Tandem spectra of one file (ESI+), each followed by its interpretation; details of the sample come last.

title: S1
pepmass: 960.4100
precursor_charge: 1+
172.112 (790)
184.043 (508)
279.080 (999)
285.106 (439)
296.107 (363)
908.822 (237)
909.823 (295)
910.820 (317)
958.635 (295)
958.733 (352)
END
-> By mass alone: 172.112 C12H14N+. RT 8.5 min.

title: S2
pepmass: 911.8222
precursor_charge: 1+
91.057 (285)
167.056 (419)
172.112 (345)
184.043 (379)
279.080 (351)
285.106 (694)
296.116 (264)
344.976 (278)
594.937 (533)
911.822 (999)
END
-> By mass alone: 172.112 C12H14N+. RT 8.5 min.

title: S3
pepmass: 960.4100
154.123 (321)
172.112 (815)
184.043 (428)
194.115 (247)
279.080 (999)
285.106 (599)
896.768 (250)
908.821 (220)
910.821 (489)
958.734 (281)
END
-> By mass alone: 172.112 C12H14N+, 154.123 C9H16NO+. RT 8.5 min.

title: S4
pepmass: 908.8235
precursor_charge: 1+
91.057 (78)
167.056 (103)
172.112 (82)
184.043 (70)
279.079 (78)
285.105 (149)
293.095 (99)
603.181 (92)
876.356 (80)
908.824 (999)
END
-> By mass alone: 172.112 C12H14N+. RT 8.5 min.

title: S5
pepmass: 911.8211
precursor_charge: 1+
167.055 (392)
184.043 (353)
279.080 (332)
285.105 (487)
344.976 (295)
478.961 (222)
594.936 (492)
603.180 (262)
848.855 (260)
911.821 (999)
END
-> Not annotated. RT 8.5 min.

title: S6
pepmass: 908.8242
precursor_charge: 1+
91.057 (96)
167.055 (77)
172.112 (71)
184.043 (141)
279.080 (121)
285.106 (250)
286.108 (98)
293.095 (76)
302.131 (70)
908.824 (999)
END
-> By mass alone: 172.112 C12H14N+. RT 8.5 min.

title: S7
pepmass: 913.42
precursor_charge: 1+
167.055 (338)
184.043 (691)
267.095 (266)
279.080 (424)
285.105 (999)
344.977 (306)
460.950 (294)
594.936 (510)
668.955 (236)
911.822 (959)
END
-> No annotation. RT 8.6 min.

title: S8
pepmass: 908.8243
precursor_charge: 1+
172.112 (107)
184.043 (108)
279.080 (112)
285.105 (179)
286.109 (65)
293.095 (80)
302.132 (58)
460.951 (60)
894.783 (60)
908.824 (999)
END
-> Likely siloxane background ion. A better scan would help confirm this. RT 8.6 min.

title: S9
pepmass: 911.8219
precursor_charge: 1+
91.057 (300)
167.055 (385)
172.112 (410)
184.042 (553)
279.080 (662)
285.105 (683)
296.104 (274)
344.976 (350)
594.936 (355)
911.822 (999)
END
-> By mass alone: 172.112 C12H14N+. RT 8.6 min.

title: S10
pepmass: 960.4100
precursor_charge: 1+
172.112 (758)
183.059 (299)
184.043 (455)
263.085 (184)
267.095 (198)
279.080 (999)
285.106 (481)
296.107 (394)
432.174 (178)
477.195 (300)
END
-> By mass alone: 172.112 C12H14N+. RT 8.6 min.

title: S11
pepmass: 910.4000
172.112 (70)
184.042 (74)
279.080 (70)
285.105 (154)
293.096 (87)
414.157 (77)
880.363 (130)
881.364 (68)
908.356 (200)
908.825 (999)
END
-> By mass alone: 172.112 C12H14N+. RT 8.6 min.

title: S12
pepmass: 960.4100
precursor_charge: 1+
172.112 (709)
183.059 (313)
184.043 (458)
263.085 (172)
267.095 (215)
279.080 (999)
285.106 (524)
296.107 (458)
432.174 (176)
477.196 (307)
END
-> By mass alone: 172.112 C12H14N+. RT 8.6 min.

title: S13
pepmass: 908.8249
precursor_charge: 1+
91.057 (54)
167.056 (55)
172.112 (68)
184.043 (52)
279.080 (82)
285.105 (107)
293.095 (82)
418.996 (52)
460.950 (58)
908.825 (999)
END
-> Likely siloxane background ion. A better scan would help confirm this. RT 8.6 min.

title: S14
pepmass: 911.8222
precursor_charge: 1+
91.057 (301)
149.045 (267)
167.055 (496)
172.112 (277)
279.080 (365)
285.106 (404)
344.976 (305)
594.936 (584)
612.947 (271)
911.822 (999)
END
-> Likely siloxane background ion. A better scan would help confirm this. RT 8.6 min.

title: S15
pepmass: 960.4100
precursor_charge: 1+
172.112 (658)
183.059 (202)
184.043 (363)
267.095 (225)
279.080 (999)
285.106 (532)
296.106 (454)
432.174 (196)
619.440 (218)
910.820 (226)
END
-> By mass alone: 172.112 C12H14N+. RT 8.6 min.

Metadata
Organism or sample type: Cyanobacteria
Instrument: LTQ Orbitrap Elite
Preparation in this study: LTQ Orbitrap Elite, high-resolution Orbitrap readout; targeted and DDA MS2 and MS3 with HCD and CID fragmentation.
Study design: High-resolution MS2 and MS3 fragmentation experiments on the cyanobacterial natural product toronamide, acquired in targeted and data-dependent modes with HCD and CID. The runs compare acquisition methods rather than biological conditions.
This injection: run type: standard; method: targeted MS2; material: toronamide
Data set: Toronamide high-resolution MS2 and MS3
Repository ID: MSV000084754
